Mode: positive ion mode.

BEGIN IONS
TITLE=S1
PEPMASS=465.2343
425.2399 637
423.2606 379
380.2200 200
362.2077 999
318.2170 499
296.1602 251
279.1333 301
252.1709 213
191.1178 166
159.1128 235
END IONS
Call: No formula scored well. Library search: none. It comes off at 2.6 min.

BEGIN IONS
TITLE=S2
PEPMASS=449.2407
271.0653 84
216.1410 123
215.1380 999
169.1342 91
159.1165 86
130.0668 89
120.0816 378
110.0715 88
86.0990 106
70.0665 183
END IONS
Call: Ion formula probably C22H33N4O6+. A better scan would help confirm this. It comes off at 2.9 min.

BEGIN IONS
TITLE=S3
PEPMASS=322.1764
224.1129 71
223.1083 170 C11H15N2O3+ loss of C5H9NO
177.1008 247
166.0873 591 C9H12NO2+ loss of C7H12N2O2
157.0980 68 C7H13N2O2+ loss of C9H11NO2
136.0773 86
120.0813 999 C8H10N+
107.0509 82
84.0821 116
72.0824 255
END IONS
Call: [M+H]+ of C16H23N3O4; a weak lead is Val-Gly-Phe, CC(C)C(N)C(=O)NCC(=O)NC(Cc1ccccc1)C(=O)O or something close to it. Likely class: Polypeptides. Estimated probability 0.59. It comes off at 2.8 min.
Candidates for C16H23N3O4 [M+H]+, with the chance of each: Val-Gly-Phe, CC(C)C(N)C(=O)NCC(=O)NC(Cc1ccccc1)C(=O)O: 0.59; not listed: 0.41

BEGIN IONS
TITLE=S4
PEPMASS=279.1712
166.0875 27
149.0231 12
121.0843 40
120.0814 999 C8H10N+ loss of C7H13NO3
103.0549 107 C8H7+ loss of C7H16N2O3
93.0709 25
91.0561 11
86.0969 120 C5H12N+ loss of C10H11NO3
END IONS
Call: [M+H]+ of C15H22N2O3; a weak lead is H-Phe-Leu-OH, CC(C)CC(NC(=O)C(N)Cc1ccccc1)C(=O)O or something close to it. Likely class: Carboxylic acids and derivatives. Estimated probability 0.55. It comes off at 3.0 min.

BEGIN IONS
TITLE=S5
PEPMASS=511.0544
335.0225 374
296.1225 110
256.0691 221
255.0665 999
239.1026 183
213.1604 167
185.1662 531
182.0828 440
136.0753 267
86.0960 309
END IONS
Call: Precursor loses C6H8O6 to 335.0225. By mass alone: 86.0960 C5H12N+. Possible markers: 86.0960 (leucine or isoleucine immonium). No formula scored well. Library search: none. It comes off at 2.7 min.

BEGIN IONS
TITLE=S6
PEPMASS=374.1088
294.2183 396
277.1931 387
207.1232 200
206.1183 668 C12H16NO2+ loss of C3H4O8
198.0770 674 C9H12NO4+ loss of C6H8O6
180.0686 175
130.0872 200 C6H12NO2+
130.0510 224 C5H8NO3+
124.0392 999 C6H6NO2+
106.0293 254 C6H4NO+
END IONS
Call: Ion formula probably C15H20NO10+. Estimated probability 0.81. It comes off at 0.5 min.

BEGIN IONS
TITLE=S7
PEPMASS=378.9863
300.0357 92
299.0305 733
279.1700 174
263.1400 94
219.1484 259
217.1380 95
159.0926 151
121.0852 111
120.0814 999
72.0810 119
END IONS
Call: Precursor loses SO3 to 299.0305. By mass alone: 159.0926 C10H11N2+, 120.0814 C8H10N+, 72.0810 C4H10N+. Possible markers: 159.0926 (tryptophan immonium), 120.0814 (phenylalanine immonium). No formula scored well. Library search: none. It comes off at 3.4 min.

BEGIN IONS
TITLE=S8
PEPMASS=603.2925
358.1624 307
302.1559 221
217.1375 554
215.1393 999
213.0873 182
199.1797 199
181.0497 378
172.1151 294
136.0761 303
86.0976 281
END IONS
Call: By mass alone: 136.0761 C8H10NO+. Possible markers: 136.0761 (tyrosine immonium). No formula scored well. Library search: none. It comes off at 3.6 min.

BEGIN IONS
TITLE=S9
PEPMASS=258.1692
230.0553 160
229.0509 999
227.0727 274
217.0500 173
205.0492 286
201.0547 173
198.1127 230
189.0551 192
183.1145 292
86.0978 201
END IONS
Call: Ion formula probably C13H24NO4+. This spectrum alone may not be enough to confirm it. Much of the strong signal is not assigned to this ion. It comes off at 0.8 min.

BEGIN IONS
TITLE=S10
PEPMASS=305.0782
305.0770 224 C14H13N2O6+ (precursor)
241.0596 127 C10H11NO6+•
215.0813 271 C12H11N2O2+ loss of C2H2O4
190.0494 310
187.0867 493 C11H11N2O+ loss of C3H2O5
172.0403 999 C10H6NO2+ loss of C4H7NO4
170.0614 159 C11H8NO+ loss of C3H5NO5
160.0781 127
144.0463 487
116.0506 492 C8H6N+ loss of C6H7NO6
END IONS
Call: [M+H]+ of C14H12N2O6; a weak lead is 2-(2-oxo-1,2-dihydroquinoline-4-carboxamido)succinic acid, O=C(O)CC(NC(=O)c1cc(O)nc2ccccc12)C(=O)O or something close to it. Likely class: Carboxylic acids and derivatives. Estimated probability 0.50. It comes off at 1.5 min.
Candidates for C14H12N2O6 [M+H]+, with the chance of each: 2-(2-oxo-1,2-dihydroquinoline-4-carboxamido)succinic acid, O=C(O)CC(NC(=O)c1cc(O)nc2ccccc12)C(=O)O: 0.30; not listed: 0.70

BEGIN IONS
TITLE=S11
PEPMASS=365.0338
365.0315 18 C16H13O8S+ (precursor)
287.0804 17
286.0789 177
285.0760 999 C16H13O5+ loss of SO3
271.0561 28
270.0520 163 C15H10O5+•
257.0840 14
242.0583 34
229.0872 52 C14H13O3+ loss of C2O5S
225.0559 28
END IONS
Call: Likely formula C16H12O8S ([M+H]+, ion C16H13O8S+). Estimated probability 0.86. It comes off at 3.5 min.

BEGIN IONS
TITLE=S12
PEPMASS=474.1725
346.1337 171
345.1316 999 C15H17N6O4+ loss of C5H7NO3
328.1238 170
327.1206 975
302.1268 203 C14H16N5O3+ loss of C6H8N2O4
285.1188 56
284.1141 379
259.1189 259
194.0700 59
132.0458 159 C8H6NO+
END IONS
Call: Likely Folinic acid, Nc1nc(=O)c2c([nH]1)NCC(CNc1ccc(C(=O)NC(CCC(=O)O)C(=O)O)cc1)N2C=O (C20H23N7O7, [M+H]+). Likely class: Carboxylic acids and derivatives. Estimated probability 0.75. It comes off at 1.1 min.
Candidates for C20H23N7O7 [M+H]+, with the chance of each: Folinic acid, Nc1nc(=O)c2c([nH]1)NCC(CNc1ccc(C(=O)NC(CCC(=O)O)C(=O)O)cc1)N2C=O: 0.75; CN1C(=O)c2nc(N)nc(=O)n2CC1CNc1ccc(C(=O)NC(CCC(=O)O)C(=O)O)cc1: 0.05; 10-Formyltetrahydrofolate, Nc1nc2c(c(=O)[nH]1)NC(CN(C=O)c1ccc(C(=O)NC(CCC(=O)O)C(=O)O)cc1)CN2: 0.03; not listed: 0.17

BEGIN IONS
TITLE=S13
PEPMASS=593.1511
405.0462 48 C18H13O11+ loss of C9H16O4
287.0567 102 C15H11O6+
182.0517 136
181.0498 999 C9H9O4+
179.0705 220 C10H11O3+
167.0710 43 C9H11O3+
151.0365 44
137.0599 329 C8H9O2+
127.0364 46
120.0809 48
END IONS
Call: Ion formula probably C27H29O15+. Estimated probability 0.53. It comes off at 3.7 min.

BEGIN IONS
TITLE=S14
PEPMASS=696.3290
550.2679 220 C26H38N4O9+•
348.1956 115
347.1932 644 C14H27N4O6+
330.1671 145 C14H24N3O6+
329.1823 200
229.1391 119
228.1351 999 C10H18N3O3+
204.0872 287 C8H14NO5+
200.1407 742 C9H18N3O2+
126.0553 362 C6H8NO2+
END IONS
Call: Likely formula C28H49N5O15 ([M+H]+, ion C28H50N5O15+). Estimated probability 0.79. It comes off at 0.7 min.
Candidates for C28H49N5O15 [M+H]+, with the chance of each: CC(=O)NC1C(NC(=O)CC(N)C(=O)NC(CC(C)C)C(=O)NC(C(=O)O)C(C)OC2OC(C)C(O)C(O)C2O)OC(CO)C(O)C1O (in silico): 0.12; not listed: 0.88

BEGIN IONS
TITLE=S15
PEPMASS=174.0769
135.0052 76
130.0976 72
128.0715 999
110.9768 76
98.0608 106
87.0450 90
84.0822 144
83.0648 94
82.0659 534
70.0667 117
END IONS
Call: Precursor loses CH2O2 to 128.0715. Formula candidates: C7H12NO4+, score 0.84. Top candidate: [M+H]+ of C7H11NO4. Assuming C7H12NO4+: peaks explained: 128.0715 C6H10NO2+, 98.0608 C5H8NO+, 87.0450 C4H7O2+, 82.0659 C5H8N+. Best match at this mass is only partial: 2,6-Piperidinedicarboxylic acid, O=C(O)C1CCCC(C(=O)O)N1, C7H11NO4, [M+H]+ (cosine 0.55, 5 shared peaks). It comes off at 0.3 min.

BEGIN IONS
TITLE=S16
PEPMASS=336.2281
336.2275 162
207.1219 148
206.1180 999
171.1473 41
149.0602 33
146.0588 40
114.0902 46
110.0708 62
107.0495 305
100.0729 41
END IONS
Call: By mass alone: 107.0495 C7H7O+. Formula candidates: C18H30N3O3+, score 0.15. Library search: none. It comes off at 1.6 min.

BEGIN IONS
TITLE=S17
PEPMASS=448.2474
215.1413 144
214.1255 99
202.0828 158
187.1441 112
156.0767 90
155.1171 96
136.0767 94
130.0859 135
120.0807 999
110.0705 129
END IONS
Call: By mass alone: 156.0767 C6H10N3O2+, 136.0767 C8H10NO+, 120.0807 C8H10N+. Possible markers: 120.0807 (phenylalanine immonium). No formula scored well. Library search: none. It comes off at 2.8 min.

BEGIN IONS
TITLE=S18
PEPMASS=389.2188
230.1322 117
213.1018 105
185.1075 100 C12H13N2+
170.0613 435 C11H8NO+
160.0953 115
159.0929 999 C10H11N2+
158.0961 311 C11H12N+
132.0813 196 C9H10N+
130.0655 254 C9H8N+
86.0977 129 C5H12N+
END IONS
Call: [M+H]+ of C20H28N4O4; a weak lead is CC(C)CC(NC(=O)C(C)NC(=O)C(N)Cc1c[nH]c2ccccc12)C(=O)O or something close to it. Estimated probability 0.52. It comes off at 3.6 min.
Candidates for C20H28N4O4 [M+H]+, with the chance of each: CC(C)CC(NC(=O)C(C)NC(=O)C(N)Cc1c[nH]c2ccccc12)C(=O)O: 0.15; CCC(C)C(NC(=O)C(C)NC(=O)C(N)Cc1c[nH]c2ccccc12)C(=O)O: 0.08; not listed: 0.77

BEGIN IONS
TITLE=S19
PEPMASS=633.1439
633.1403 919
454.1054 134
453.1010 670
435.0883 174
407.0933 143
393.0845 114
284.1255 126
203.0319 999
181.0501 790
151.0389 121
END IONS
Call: No formula scored well. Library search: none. It comes off at 3.7 min.

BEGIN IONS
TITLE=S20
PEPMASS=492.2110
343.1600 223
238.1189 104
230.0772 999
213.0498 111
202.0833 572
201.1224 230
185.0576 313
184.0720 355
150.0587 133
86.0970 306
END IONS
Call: By mass alone: 86.0970 C5H12N+. No formula scored well. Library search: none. It comes off at 2.4 min.

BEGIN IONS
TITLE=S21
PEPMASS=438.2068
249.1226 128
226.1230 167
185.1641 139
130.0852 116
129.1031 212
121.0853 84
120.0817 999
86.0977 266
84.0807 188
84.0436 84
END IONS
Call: By mass alone: 129.1031 C6H13N2O+, 120.0817 C8H10N+, 84.0807 C5H10N+. Possible markers: 120.0817 (phenylalanine immonium), 84.0807 (lysine or pipecolate immonium). No formula scored well. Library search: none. It comes off at 2.9 min.

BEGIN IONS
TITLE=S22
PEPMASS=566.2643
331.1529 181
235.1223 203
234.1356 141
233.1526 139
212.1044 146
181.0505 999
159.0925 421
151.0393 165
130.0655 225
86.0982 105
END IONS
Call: By mass alone: 159.0925 C10H11N2+, 130.0655 C9H8N+. Possible markers: 159.0925 (tryptophan immonium), 130.0655 (indole methylene). No formula scored well. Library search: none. It comes off at 3.5 min.

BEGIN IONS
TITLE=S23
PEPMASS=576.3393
316.1874 273 C14H26N3O5+
261.1615 170 C15H21N2O2+
233.1653 202 C14H21N2O+
229.1552 999 C11H21N2O3+
185.0930 210 C8H13N2O3+
183.1507 174 C10H19N2O+
179.0722 146
151.0400 218 C8H7O3+
120.0811 202 C8H10N+
86.0978 133
END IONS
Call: [M+H]+ of C29H45N5O7; a weak lead is CCC(C)C(NC(=O)C(CO)NC(=O)C1CCCN1C(=O)C(CC(C)C)NC(=O)C(N)Cc1ccccc1)C(=O)O or something close to it. Likely class: Polypeptides. A better scan would help confirm this. Estimated probability 0.51. It comes off at 3.6 min.

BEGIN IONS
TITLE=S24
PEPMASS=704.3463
644.0061 239
532.2599 487 C17H38N7O12+ loss of C12H12O
431.2110 366 C13H31N6O10+
329.1795 764 C9H25N6O7+
274.1403 826 C11H20N3O5+
228.1355 580 C10H18N3O3+
204.0857 425
200.1389 408
173.0914 999
126.0561 331 C6H8NO2+
END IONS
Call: Likely formula C29H49N7O13 ([M+H]+, ion C29H50N7O13+). Likely class: Carboxylic acids and derivatives. Estimated probability 0.87. It comes off at 1.4 min.

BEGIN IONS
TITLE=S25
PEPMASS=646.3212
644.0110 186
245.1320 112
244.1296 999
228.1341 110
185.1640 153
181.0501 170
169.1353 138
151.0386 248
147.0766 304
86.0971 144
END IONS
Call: By mass alone: 147.0766 C5H11N2O3+, 86.0971 C5H12N+. No formula scored well. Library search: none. It comes off at 3.3 min.

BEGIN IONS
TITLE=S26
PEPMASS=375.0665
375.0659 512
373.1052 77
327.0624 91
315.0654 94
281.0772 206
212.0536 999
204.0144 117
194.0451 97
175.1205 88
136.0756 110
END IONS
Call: No formula scored well. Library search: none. It comes off at 2.3 min.

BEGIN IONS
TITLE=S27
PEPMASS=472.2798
472.2809 693 C26H38N3O5+ (precursor)
455.2547 178 C26H35N2O5+ loss of NH3
307.2047 140 C20H25N3+•
277.1902 126
236.1288 910 C13H18NO3+
235.1445 151 C13H19N2O2+
207.1203 144
206.1178 999 C12H16NO2+
205.1345 217 C12H17N2O+
137.0604 198 C8H9O2+
END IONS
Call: Ion formula probably C26H38N3O5+. Estimated probability 0.64. It comes off at 3.2 min.
Candidates for C26H37N3O5 [M+H]+, with the chance of each: COc1cc(CCC(=O)NCCCN(CCCCN)C(=O)CCc2ccc(O)cc2)ccc1O (in silico): 0.07; COc1cc(CCC(=O)NCCCCNCCCNC(=O)CCc2ccc(O)cc2)ccc1O (in silico): 0.03; not listed: 0.90

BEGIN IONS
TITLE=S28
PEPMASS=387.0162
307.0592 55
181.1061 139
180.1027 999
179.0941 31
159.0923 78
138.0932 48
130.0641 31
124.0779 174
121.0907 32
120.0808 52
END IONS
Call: The ion is C16H12NaO8S+. This ion alone may not settle the call. Much of the strong signal is not assigned to this ion. It comes off at 3.5 min.

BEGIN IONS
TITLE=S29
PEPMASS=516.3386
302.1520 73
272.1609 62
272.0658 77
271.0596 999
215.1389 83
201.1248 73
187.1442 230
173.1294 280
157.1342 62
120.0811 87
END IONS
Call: Ion formula probably C24H46N5O7+. A better scan would help confirm this. It comes off at 3.7 min.

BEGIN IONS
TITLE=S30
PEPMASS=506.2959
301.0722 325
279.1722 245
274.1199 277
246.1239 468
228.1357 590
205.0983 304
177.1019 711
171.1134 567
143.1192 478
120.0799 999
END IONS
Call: By mass alone: 171.1134 C8H15N2O2+. No formula scored well. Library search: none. It comes off at 3.6 min.

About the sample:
Organism or sample type: Mus musculus
Acquired on: maXis
Material: feces
Extract: 50% methanol
Sex: male
Time: day 11
Treatment: Salmonella infection
Health: unhealthy (Salmonella infected)
Method: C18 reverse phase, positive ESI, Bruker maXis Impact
Project: SEED - Mouse Fecal Samples
